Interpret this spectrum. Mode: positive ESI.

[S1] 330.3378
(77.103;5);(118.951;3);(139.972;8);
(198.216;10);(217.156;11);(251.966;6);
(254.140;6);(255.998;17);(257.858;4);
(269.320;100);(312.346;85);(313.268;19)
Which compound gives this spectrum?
Best ion formula, uncertain: C20H44NO2+. A better scan would help confirm this. Some main peaks are unassigned, so the spectrum may be mixed. Elutes at 926 s.

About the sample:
Species: Homo sapiens
Acquired on: LTQ Orbitrap Velos
Strain: HEK293T
Material: cells
Time: 48 h
Treatment: viral protein ORF3a plasmid
Data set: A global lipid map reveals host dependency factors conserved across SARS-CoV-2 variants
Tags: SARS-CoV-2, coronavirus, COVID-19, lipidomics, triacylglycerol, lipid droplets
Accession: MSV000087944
